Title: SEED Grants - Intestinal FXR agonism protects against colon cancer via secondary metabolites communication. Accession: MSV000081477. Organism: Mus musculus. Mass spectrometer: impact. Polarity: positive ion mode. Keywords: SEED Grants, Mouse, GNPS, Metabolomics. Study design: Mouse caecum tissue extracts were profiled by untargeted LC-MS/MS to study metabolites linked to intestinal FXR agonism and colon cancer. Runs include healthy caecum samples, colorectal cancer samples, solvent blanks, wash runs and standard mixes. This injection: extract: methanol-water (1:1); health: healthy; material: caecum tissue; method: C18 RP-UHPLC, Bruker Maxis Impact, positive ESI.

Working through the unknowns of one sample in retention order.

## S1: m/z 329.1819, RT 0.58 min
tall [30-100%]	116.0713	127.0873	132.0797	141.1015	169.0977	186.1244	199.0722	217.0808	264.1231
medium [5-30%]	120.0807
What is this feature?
Tentative composition C14H25N4O5+. The call may need more than this one scan.
Peak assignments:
- 217.0808 C8H13N2O5+
- 169.0977 C8H13N2O2+
- 141.1015 C7H13N2O+
- 132.0797 C9H10N+
- 127.0873 C6H11N2O+
- 120.0807 C8H10N+
- 116.0713 C5H10NO2+
Chance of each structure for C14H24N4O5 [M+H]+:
- Val-Asn-Pro, CC(C)C(N)C(=O)NC(CC(N)=O)C(=O)N1CCCC1C(=O)O, p=19%
- none of these, p=81%

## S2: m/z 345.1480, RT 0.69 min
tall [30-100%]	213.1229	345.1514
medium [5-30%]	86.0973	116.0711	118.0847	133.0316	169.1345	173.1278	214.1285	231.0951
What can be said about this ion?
Fragments with one fitting formula: 116.0711 C5H10NO2+.

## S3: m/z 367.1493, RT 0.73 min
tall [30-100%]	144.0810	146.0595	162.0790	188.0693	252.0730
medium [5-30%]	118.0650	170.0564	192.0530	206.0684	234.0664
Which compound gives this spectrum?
Likely 1-beta-D-Glucopyranosyl-L-tryptophan, NC(Cc1cn(C2OC(CO)C(O)C(O)C2O)c2ccccc12)C(=O)O or a close isomer (C17H22N2O7, [M+H]+).
Peak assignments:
- 252.0730 C11H12N2O5+•
- 234.0664 C16H10O2+•
- 206.0684 C10H10N2O3+•
- 192.0530 C9H8N2O3+•
- 188.0693 C11H10NO2+
- 170.0564 C8H10O4+•
- 162.0790 C9H10N2O+•
- 146.0595 C9H8NO+
- 144.0810 C10H10N+
- 118.0650 C8H8N+
Chance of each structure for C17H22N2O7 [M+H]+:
- 1-beta-D-Glucopyranosyl-L-tryptophan, NC(Cc1cn(C2OC(CO)C(O)C(O)C2O)c2ccccc12)C(=O)O, p=45%
- Tryptophan 2-C-mannoside, NC(Cc1c(C2OC(CO)C(O)C(O)C2O)[nH]c2ccccc12)C(=O)O, p=9%
- NC(Cc1c[nH]c2ccccc12)C(=O)OC1C(O)OC(CO)C(O)C1O, p=4%
- none of these, p=42%

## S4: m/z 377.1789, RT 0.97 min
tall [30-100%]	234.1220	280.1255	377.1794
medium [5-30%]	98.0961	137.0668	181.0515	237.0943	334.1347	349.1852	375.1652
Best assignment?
Fragments with one fitting formula: 98.0961 C6H12N+.

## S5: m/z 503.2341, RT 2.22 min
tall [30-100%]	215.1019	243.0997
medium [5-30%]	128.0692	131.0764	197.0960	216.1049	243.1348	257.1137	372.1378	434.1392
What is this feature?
Likely formula C21H34N4O10 ([M+H]+, ion C21H35N4O10+). This scan alone may not settle the call.
Peak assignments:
- 372.1378 C15H22N3O8+
- 257.1137 C11H17N2O5+
- 243.0997 C13H13N3O2+•
- 215.1019 C9H15N2O4+
- 197.0960 C14H13O+

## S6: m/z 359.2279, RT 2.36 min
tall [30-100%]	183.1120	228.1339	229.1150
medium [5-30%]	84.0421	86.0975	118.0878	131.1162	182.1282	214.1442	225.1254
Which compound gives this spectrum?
Likely formula C16H30N4O5 ([M+H]+, ion C16H31N4O5+). This scan alone may not settle the call.
Peak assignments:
- 228.1339 C10H18N3O3+
- 225.1254 C14H15N3+•
- 214.1442 C11H20NO3+
- 183.1120 C9H15N2O2+
- 182.1282 C9H16N3O+
Chance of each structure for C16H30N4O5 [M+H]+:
- Ile-Gln-Val, CCC(C)C(N)C(=O)NC(CCC(N)=O)C(=O)NC(C(=O)O)C(C)C, p=15%
- Leu-Gln-Val, CC(C)CC(N)C(=O)NC(CCC(N)=O)C(=O)NC(C(=O)O)C(C)C, p=7%
- none of these, p=78%

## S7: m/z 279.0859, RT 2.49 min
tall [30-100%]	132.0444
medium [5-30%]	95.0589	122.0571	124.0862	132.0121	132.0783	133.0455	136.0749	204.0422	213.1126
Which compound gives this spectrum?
Fragments with one fitting formula: 124.0862 C6H10N3+.

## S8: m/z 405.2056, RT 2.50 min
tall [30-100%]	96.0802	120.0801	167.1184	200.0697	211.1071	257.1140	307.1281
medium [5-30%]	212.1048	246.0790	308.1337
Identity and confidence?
Fragments with one fitting formula: 167.1184 C9H15N2O+, 120.0801 C8H10N+, 96.0802 C6H10N+. Possible markers: 120.0801 (phenylalanine immonium).

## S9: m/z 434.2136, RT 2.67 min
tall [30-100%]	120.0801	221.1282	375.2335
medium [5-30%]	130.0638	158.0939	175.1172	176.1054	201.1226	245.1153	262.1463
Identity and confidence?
Fragments with one fitting formula: 120.0801 C8H10N+. Possible markers: 120.0801 (phenylalanine immonium).

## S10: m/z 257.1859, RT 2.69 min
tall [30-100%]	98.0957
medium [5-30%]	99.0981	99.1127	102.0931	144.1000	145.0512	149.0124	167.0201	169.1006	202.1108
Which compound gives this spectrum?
Tentative composition C13H25N2O3+. Much of the strong signal is not assigned to this ion.

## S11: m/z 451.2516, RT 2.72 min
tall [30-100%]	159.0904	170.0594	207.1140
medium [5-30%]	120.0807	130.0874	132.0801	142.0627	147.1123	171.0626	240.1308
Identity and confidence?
Fragments with one fitting formula: 147.1123 C6H15N2O2+, 132.0801 C9H10N+, 120.0807 C8H10N+. Possible markers: 120.0807 (phenylalanine immonium).

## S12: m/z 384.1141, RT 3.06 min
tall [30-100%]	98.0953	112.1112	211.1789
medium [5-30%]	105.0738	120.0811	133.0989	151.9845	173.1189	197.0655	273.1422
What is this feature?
Fragments with one fitting formula: 120.0811 C8H10N+, 112.1112 C7H14N+. Possible markers: 120.0811 (phenylalanine immonium).

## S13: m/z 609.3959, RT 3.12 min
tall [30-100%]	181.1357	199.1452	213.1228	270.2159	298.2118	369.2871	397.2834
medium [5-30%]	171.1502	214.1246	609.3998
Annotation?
No confident match or formula.

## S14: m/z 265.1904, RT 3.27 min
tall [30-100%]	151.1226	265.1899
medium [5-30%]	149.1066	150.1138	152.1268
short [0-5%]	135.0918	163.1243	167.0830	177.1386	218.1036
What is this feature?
Tentative composition C15H25N2O2+. This scan alone may not settle the call.
Peak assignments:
- 265.1899 C15H25N2O2+ precursor
- 177.1386 C11H17N2+
- 151.1226 C9H15N2+
- 149.1066 C9H13N2+
- 135.0918 C8H11N2+

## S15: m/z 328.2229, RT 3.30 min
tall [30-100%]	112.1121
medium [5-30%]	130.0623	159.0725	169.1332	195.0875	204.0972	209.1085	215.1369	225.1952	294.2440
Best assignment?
Fragments with one fitting formula: 169.1332 C9H17N2O+, 112.1121 C7H14N+. Candidate ion formulas, none certain: C16H30N3O4+ (43% of fragment height).

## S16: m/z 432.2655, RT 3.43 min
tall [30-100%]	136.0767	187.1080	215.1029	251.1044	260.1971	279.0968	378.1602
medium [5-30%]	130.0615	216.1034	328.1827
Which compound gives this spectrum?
Unassigned.

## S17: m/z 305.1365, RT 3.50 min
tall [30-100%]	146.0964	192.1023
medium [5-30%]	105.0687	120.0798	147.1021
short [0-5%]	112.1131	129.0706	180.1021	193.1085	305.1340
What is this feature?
Fragments with one fitting formula: 146.0964 C10H12N+, 120.0798 C8H10N+. Possible markers: 120.0798 (phenylalanine immonium).

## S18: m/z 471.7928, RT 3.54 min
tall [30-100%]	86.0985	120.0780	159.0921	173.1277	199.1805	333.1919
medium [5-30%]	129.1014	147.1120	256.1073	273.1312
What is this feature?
Fragments with one fitting formula: 159.0921 C10H11N2+, 147.1120 C6H15N2O2+. Possible markers: 159.0921 (tryptophan immonium).

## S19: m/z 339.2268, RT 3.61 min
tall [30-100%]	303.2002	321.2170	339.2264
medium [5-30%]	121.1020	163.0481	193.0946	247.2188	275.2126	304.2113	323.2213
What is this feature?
Tentative composition C18H31N2O4+.

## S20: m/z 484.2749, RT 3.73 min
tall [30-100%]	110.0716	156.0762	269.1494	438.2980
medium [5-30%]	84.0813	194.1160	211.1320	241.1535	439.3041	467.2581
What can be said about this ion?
Fragments with one fitting formula: 156.0762 C6H10N3O2+, 84.0813 C5H10N+. Possible markers: 84.0813 (lysine or pipecolate immonium).

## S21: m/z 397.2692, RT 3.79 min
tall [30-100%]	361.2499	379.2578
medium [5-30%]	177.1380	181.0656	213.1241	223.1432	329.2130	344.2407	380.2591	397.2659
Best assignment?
Likely formula C21H36N2O5 ([M+H]+, ion C21H37N2O5+).
Peak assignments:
- 397.2659 C21H37N2O5+ precursor
- 379.2578 C21H35N2O4+
- 223.1432 C12H19N2O2+
- 177.1380 C11H17N2+

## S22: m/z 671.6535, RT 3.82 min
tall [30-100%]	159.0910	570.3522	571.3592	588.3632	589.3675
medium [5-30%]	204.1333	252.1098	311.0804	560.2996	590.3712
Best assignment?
Fragments with one fitting formula: 159.0910 C10H11N2+. Possible markers: 159.0910 (tryptophan immonium).

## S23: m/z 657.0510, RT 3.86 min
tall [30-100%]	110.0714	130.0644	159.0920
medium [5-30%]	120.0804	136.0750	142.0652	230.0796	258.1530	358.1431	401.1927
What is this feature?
Fragments with one fitting formula: 159.0920 C10H11N2+, 142.0652 C10H8N+, 130.0644 C9H8N+, 120.0804 C8H10N+. Possible markers: 159.0920 (tryptophan immonium), 130.0644 (indole methylene).

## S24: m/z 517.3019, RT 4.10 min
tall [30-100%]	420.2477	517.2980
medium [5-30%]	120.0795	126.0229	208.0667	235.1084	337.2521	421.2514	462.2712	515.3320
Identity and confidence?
No confident match or formula.

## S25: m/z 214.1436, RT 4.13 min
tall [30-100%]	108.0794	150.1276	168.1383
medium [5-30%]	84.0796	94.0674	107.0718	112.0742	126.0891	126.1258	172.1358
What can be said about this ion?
Tentative composition C11H20NO3+. The call may need more than this one scan.
Peak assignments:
- 168.1383 C10H18NO+
- 150.1276 C10H16N+
- 107.0718 C7H9N+•
Chance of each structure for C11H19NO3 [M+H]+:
- 4-methyl-2-[[(Z)-4-oxopent-2-en-2-yl]amino]pentanoic acid, CC(=O)C=C(C)NC(CC(C)C)C(=O)O, p=38%
- 2-acetamido-3-propylhex-2-enoic acid, CCCC(CCC)=C(NC(C)=O)C(=O)O, p=4%
- N-methyl-N-[(3R)-5-methyl-2-oxohexan-3-yl]-2-oxopropanamide, CC(=O)C(=O)N(C)C(CC(C)C)C(C)=O, p=3%
- none of these, p=55%

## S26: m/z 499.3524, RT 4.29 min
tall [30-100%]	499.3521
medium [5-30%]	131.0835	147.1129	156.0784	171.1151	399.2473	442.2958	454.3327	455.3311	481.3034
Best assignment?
Fragments with one fitting formula: 147.1129 C6H15N2O2+.

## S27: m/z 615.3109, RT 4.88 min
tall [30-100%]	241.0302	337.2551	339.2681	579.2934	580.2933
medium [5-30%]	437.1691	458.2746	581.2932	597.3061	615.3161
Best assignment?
Likely formula C30H50N2O7S2 ([M+H]+, ion C30H51N2O7S2+). Class: Steroids and steroid derivatives. This scan alone may not settle the call.
Peak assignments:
- 615.3161 C30H51N2O7S2+ precursor
- 579.2934 C30H47N2O5S2+
- 458.2746 C24H44NO3S2+
- 437.1691 C22H31NO4S2+•
- 339.2681 C24H35O+
- 337.2551 C21H37OS+
- 241.0302 C6H13N2O4S2+
Chance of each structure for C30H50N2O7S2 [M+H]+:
- CC(CCC(=O)NC(CSSCC(N)C(=O)O)C(=O)O)C1CCC2C3CCC4CC(O)CCC4(C)C3CC(O)C12C (in silico), p=19%
- none of these, p=81%

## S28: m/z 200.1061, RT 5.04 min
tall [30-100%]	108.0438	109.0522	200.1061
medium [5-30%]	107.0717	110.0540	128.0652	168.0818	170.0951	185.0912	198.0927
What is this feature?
Likely formula C13H13NO ([M+H]+, ion C13H14NO+). Class: Benzene and substituted derivatives. This scan alone may not settle the call.
Peak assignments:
- 200.1061 C13H14NO+ precursor
- 109.0522 C6H7NO+•
- 108.0438 C6H6NO+

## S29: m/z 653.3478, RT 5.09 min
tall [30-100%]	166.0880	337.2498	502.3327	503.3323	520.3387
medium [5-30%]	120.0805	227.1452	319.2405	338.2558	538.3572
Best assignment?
Tentative composition C33H53N2O9S+. Another ion of the same compound would help confirm this.
Peak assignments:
- 538.3572 C30H52NO5S+
- 520.3387 C30H48O7+•
- 503.3323 C25H47N2O8+
- 502.3327 C30H48NO3S+
- 337.2498 C16H37N2O3S+
- 227.1452 C13H23OS+
- 120.0805 C8H10N+

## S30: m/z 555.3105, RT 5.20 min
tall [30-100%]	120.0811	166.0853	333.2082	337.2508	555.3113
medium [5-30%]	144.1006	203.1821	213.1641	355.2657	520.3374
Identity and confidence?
Fragments with one fitting formula: 120.0811 C8H10N+. Possible markers: 120.0811 (phenylalanine immonium).
